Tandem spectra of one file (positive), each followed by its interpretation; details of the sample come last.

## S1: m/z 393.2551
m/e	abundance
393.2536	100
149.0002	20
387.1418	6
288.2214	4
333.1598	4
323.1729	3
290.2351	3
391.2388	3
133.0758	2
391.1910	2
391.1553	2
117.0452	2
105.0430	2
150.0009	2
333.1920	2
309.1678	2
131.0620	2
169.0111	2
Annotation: Low-mass fragments fit 133.0758 C8H9N2+, 117.0452 C7H5N2+. No confident formula. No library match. tR 1.5 min.

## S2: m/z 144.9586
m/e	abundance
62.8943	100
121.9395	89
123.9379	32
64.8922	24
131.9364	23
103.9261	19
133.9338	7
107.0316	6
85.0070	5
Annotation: Likely inorganic or metal-containing ion. (p = 0.80). tR 9.4 min.

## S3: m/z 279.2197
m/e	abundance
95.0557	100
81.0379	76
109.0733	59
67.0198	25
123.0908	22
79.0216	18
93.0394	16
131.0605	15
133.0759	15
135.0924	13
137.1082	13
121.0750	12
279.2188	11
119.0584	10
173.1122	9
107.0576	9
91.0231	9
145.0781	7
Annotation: Low-mass fragments fit 133.0759 C8H9N2+. No confident formula. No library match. tR 4.0 min.

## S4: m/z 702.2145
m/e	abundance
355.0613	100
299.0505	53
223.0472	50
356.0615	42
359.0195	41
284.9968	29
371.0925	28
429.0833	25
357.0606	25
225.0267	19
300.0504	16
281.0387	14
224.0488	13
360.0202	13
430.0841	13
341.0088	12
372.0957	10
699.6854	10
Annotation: Tentative formulas, best first: C30H35F3N3O13+ (94% of fragment height); C32H36N3O15+ (94% of fragment height). The first would be C30H34F3N3O13 as [M+H]+. If C30H35F3N3O13+: main product ions: 284.9968 C7H4F3N2O7+, 223.0472 C11H6F3N2+. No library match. tR 6.2 min.

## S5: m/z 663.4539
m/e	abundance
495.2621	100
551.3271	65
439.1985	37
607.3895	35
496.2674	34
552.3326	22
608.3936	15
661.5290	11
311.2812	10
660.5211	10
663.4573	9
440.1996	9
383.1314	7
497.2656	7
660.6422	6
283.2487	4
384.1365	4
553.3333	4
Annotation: Ion formula C42H64O4P+; adduct and structure open. A better scan would help confirm this. tR 8.0 min.

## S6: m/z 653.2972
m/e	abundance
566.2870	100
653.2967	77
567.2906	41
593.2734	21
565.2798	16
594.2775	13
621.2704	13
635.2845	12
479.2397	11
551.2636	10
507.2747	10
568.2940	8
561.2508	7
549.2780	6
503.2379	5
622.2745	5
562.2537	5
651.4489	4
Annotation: Likely formula C37H40N4O7 ([M+H]+, ion C37H41N4O7+). tR 5.5 min.

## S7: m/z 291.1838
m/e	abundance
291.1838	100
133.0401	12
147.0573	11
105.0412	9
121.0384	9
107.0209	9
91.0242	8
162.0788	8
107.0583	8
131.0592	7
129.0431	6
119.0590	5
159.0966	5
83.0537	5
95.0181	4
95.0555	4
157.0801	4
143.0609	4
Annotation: Low-mass fragments fit 143.0609 C9H7N2+. No confident formula. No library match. tR 1.2 min.

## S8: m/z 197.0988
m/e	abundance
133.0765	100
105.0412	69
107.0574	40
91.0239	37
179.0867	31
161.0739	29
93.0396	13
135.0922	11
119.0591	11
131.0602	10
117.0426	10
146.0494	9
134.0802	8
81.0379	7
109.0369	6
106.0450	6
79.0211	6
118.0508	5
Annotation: Neutral losses: H2O to 179.0867. Low-mass fragments fit 135.0922 C8H11N2+. No confident formula. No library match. tR 0.3 min.

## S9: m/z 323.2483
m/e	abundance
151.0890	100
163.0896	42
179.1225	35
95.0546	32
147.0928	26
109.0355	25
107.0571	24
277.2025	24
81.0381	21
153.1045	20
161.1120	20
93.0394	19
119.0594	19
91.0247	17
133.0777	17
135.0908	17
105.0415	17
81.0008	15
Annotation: No confident formula. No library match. tR 4.5 min.

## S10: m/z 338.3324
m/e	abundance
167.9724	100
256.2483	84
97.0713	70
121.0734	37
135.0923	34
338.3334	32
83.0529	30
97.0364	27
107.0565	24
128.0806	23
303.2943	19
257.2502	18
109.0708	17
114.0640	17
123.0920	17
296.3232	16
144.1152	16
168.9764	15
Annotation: Neutral losses: H2O + NH3 to 303.2943. Low-mass fragments fit 123.0920 C7H11N2+. No confident formula. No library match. tR 6.5 min.

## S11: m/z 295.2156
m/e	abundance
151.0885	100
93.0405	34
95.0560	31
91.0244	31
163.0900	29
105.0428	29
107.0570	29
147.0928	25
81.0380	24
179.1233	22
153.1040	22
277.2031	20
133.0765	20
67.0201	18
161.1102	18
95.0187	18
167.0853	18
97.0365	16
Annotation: Low-mass fragments fit 133.0765 C8H9N2+. No confident formula. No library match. tR 2.8 min.

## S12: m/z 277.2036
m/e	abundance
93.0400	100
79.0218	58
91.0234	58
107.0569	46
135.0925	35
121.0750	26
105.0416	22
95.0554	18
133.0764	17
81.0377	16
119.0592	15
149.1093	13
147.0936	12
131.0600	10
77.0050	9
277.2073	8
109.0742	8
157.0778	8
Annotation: Low-mass fragments fit 133.0764 C8H9N2+, 131.0600 C8H7N2+. No confident formula. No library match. tR 1.6 min.

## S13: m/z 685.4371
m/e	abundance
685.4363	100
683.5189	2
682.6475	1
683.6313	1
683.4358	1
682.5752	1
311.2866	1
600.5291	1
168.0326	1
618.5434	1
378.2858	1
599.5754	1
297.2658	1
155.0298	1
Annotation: Ion formula C42H63NaO4P+; adduct and structure open. Another ion of the same compound would help confirm this. tR 7.9 min.

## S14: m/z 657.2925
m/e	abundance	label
657.2922	100	C36H41N4O8+ (precursor)
598.2783	14
551.2271	9	C32H31N4O5+ (C4H10O3 lost)
599.2815	7
567.2581	5
552.2332	4
566.2504	4	C30H36N3O8+ (C6H5N lost)
625.2665	3	C35H37N4O7+ (CH4O lost)
553.2376	2
655.2758	2
581.2784	2
568.2661	2	C30H38N3O8+ (C6H3N lost)
525.2441	2
554.2471	1
626.2676	1
600.2845	1
584.2585	1
569.2626	1
Annotation: Likely formula C36H40N4O8 ([M+H]+, ion C36H41N4O8+). (p = 0.70). tR 4.2 min.
Structure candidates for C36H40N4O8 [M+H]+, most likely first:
Cc1c2[nH]c(c1CCC(=O)O)C=c1[nH]c(c(CCC(=O)O)c1C)=Cc1[nH]c(c(CCC(=O)O)c1C)C=c1[nH]c(c(CCC(=O)O)c1C)=C2 0.10
Cc1c2[nH]c(c1CCC(=O)O)C=c1[nH]c(c(CCC(=O)O)c1C)=Cc1[nH]c(c(C)c1CCC(=O)O)C=c1[nH]c(c(CCC(=O)O)c1C)=C2 0.05
not listed 0.85

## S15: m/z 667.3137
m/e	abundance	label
580.3040	100
667.3150	53	C38H43N4O7+ (precursor)
581.3058	40
635.2866	17	C37H39N4O6+ (CH4O lost)
579.2963	16	C35H39N4O4+ (C3H4O3 lost)
607.2943	15
311.2825	12
479.2420	12	C29H35O6+ (C9H8N4O lost)
565.2820	10	C34H37N4O4+ (C4H6O3 lost)
283.2520	10
575.2618	9
521.2891	8
582.3096	8
608.2938	7
566.2817	7
636.2894	6
664.4251	5
480.2459	4
Annotation: Likely formula C38H42N4O7 ([M+H]+, ion C38H43N4O7+). A better scan would help confirm this. (p = 0.75). tR 5.8 min.
Structure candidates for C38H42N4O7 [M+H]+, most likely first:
C=Cc1c(C)c2cc3nc(c4c5nc(cc6[nH]c(cc1[nH]2)c(C)c6CC)C(C)=C5C(=O)OC4(O)C(=O)OCC)C(CCC(=O)OCC)C3C 0.10
not listed 0.90

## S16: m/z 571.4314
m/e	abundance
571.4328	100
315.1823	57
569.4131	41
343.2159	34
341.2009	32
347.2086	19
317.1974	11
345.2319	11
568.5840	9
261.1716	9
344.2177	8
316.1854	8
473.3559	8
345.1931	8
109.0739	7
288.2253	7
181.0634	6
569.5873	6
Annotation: No confident formula. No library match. tR 6.8 min.

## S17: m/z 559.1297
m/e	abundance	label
559.1293	100	C26H25ClN6NaO3S+ (precursor)
357.0599	12
223.0466	8	C6H9ClN6Na+
225.0379	6	C9H6N4NaO2+
301.0489	6
299.0513	6
356.0622	5	C18H15ClN3OS+
333.1931	5
355.0615	5
286.9978	5
284.9974	5
358.0616	4
227.0233	4
224.0476	3
300.0502	3
285.9987	3	C11H6ClN3NaO3+
226.0277	3	C8H8N3O3S+
283.0357	2
Annotation: Best ion formula, uncertain: C26H25ClN6NaO3S+. A better scan would help confirm this. (p = 0.74). tR 5.0 min.
Structure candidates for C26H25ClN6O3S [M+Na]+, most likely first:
N#CCCN(C1CCCC1)S(=O)(=O)c1ccc(Nc2ncc3c(n2)-c2ccc(Cl)cc2NC(=O)C3)cc1 0.08
[C-]#[N+]CCN(C1CCCC1)S(=O)(=O)c1ccc(Nc2ncc3c(n2)-c2ccc(Cl)cc2NC(=O)C3)cc1 0.03
not listed 0.89

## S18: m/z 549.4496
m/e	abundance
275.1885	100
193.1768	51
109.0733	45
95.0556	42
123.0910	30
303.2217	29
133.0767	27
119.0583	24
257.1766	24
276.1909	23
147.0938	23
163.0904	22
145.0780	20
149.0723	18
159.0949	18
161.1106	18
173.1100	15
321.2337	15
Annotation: No confident formula. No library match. tR 6.0 min.

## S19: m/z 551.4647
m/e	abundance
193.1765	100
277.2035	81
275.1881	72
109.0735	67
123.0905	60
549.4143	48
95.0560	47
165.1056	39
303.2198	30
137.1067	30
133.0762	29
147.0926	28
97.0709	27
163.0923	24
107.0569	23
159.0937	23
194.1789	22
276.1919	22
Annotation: Low-mass fragments fit 137.1067 C8H13N2+, 133.0762 C8H9N2+. No confident formula. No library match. tR 6.3 min.

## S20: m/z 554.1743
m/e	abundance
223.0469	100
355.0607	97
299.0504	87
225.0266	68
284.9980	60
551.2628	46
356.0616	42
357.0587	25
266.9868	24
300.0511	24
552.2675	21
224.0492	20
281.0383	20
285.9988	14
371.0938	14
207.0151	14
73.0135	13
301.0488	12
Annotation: No confident formula. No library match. tR 5.1 min.

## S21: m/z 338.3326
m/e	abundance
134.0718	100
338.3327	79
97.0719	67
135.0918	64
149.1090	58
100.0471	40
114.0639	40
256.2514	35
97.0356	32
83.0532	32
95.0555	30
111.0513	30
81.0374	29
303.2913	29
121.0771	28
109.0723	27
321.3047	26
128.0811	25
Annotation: Neutral losses: NH3 to 321.3047. Low-mass fragments fit 135.0918 C8H11N2+. No confident formula. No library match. tR 5.9 min.

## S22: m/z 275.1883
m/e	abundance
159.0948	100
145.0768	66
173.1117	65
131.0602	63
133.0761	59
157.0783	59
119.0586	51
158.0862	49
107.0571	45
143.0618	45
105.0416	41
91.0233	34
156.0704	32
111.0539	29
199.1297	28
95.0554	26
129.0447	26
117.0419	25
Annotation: Low-mass fragments fit 133.0761 C8H9N2+, 131.0602 C8H7N2+, 129.0447 C8H5N2+. No confident formula. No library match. tR 0.8 min.

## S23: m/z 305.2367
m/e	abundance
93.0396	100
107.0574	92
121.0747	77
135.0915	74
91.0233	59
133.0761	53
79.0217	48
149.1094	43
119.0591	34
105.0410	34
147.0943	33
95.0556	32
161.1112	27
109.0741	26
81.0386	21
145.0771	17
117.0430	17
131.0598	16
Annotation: No confident formula. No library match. tR 3.8 min.

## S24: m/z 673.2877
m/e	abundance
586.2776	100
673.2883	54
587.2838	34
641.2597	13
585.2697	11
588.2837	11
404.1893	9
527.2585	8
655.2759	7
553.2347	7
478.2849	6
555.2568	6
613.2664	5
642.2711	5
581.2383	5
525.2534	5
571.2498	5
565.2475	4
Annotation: Best ion formula, uncertain: C36H41N4O9+. A better scan would help confirm this. tR 1.2 min.

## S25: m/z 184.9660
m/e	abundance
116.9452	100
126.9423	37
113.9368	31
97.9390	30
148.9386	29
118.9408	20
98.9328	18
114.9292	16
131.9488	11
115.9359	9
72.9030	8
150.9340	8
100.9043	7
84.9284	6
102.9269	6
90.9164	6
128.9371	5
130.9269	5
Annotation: Likely inorganic or metal-containing ion. (p = 0.80). tR 9.9 min.

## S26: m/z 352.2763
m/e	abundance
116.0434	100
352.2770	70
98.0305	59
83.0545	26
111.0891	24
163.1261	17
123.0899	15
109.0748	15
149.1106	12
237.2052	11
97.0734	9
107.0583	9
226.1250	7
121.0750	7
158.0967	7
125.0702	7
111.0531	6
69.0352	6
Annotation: Low-mass fragments fit 158.0967 C11H12N+. No confident formula. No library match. tR 3.7 min.

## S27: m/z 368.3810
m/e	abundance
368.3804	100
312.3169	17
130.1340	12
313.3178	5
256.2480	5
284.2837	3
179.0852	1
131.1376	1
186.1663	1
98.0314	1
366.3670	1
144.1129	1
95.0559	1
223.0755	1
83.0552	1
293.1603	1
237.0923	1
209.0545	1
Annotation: Neutral losses: C4H8 to 312.3169. Low-mass fragments fit 144.1129 C6H14N3O+, 130.1340 C6H16N3+. No confident formula. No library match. tR 6.9 min.

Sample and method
Organism: Lyngbya semiplena
MS platform: impact HD
Study design: Crude extracts of field-collected -cultured Moorena bouillonii and related Lyngbya cyanobacteria from many tropical sites were profiled by LC-MS/MS for molecular networking. Samples include QC and analysis blanks; sites include shrimp-associated and non-associated collections.
Run details: extract: dichloromethane-methanol (2:1); setting: Panama; material: cyanobacterial biomass
Title: Moorena bouillonii extracts
Accession: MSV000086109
